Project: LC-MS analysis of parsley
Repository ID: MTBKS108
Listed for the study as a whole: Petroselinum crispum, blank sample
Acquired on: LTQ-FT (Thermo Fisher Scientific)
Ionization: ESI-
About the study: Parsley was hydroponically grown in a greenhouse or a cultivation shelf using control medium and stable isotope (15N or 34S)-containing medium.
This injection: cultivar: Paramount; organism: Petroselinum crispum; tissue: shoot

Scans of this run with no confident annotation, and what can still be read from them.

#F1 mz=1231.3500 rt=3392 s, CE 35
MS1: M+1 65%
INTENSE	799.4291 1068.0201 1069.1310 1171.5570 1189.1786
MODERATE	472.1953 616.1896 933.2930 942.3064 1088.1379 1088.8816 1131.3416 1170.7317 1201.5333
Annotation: Tentative composition C60H63O28-. Another ion of the same compound would help confirm this. Some main peaks are unassigned, so the spectrum may be mixed.

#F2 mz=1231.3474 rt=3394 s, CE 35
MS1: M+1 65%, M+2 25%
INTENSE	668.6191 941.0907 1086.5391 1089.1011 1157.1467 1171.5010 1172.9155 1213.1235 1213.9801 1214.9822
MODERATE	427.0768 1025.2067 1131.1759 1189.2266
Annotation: Ion formula C60H63O28-; adduct and structure open. Another ion of the same compound would help confirm this. Some main peaks are unassigned, so the spectrum may be mixed.

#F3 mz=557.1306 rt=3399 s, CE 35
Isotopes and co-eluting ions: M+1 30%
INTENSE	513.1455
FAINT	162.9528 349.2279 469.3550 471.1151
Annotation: Tentative composition C27H25O13-. A better scan would help confirm this.

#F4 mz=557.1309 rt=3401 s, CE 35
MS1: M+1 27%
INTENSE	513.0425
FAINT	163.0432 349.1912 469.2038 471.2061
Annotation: Tentative composition C27H25O13-. A better scan would help confirm this. Some main peaks are unassigned, so the spectrum may be mixed.

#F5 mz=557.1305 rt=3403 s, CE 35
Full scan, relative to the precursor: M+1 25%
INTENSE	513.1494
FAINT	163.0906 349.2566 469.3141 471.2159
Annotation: Tentative composition C27H25O13-. A better scan would help confirm this. Some main peaks are unassigned, so the spectrum may be mixed.

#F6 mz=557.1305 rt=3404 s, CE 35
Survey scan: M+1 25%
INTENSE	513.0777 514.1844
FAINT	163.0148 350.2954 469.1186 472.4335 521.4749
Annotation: Tentative composition C27H25O13-. A better scan would help confirm this. Some main peaks are unassigned, so the spectrum may be mixed.

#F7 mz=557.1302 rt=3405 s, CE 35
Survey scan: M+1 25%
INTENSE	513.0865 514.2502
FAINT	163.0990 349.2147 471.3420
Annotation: Tentative composition C27H25O13-. A better scan would help confirm this. Some main peaks are unassigned, so the spectrum may be mixed.

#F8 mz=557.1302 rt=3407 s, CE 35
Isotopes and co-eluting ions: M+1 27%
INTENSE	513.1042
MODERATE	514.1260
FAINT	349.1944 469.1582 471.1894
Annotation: Likely formula C27H26O13 ([M-H]-, ion C27H25O13-). A better scan would help confirm this.
Peak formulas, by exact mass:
  513.1042 C25H21O12- (C2H4O lost)

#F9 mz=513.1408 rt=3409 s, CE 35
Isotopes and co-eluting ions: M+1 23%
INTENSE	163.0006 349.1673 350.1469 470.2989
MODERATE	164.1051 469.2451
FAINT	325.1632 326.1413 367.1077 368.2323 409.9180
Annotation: Ion formula C26H25O11-; adduct and structure open. A better scan would help confirm this. Some main peaks are unassigned, so the spectrum may be mixed.

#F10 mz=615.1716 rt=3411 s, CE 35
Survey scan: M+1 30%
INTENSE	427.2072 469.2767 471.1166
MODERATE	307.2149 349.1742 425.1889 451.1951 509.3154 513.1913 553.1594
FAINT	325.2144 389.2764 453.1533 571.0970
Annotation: Ion formula C30H31O14-; adduct and structure open. A better scan would help confirm this. Some main peaks are unassigned, so the spectrum may be mixed.

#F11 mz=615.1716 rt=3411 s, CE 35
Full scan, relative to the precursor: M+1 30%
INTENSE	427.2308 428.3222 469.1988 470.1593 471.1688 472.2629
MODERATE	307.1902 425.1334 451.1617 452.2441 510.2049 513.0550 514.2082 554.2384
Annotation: Ion formula C30H31O14-; adduct and structure open. A better scan would help confirm this. Some main peaks are unassigned, so the spectrum may be mixed.

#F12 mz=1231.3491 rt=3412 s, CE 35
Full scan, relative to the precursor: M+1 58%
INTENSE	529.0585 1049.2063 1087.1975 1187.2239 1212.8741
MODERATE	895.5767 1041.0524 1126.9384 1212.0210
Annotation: Ion formula C60H63O28-; adduct and structure open. Another ion of the same compound would help confirm this. Some main peaks are unassigned, so the spectrum may be mixed.

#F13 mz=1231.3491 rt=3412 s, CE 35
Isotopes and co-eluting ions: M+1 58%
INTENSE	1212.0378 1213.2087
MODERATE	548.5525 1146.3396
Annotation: Tentative composition C60H63O28-. Another ion of the same compound would help confirm this. Some main peaks are unassigned, so the spectrum may be mixed.

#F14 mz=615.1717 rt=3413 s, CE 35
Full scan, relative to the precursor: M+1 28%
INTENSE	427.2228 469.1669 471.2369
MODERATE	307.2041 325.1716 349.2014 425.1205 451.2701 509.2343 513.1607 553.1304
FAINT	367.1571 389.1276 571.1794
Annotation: Ion formula C30H31O14-; adduct and structure open. A better scan would help confirm this. Some main peaks are unassigned, so the spectrum may be mixed.

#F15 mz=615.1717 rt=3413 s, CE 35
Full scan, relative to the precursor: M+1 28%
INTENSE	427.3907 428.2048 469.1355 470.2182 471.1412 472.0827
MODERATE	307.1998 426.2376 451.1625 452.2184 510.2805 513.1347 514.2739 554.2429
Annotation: Ion formula C30H31O14-; adduct and structure open. A better scan would help confirm this. Some main peaks are unassigned, so the spectrum may be mixed.
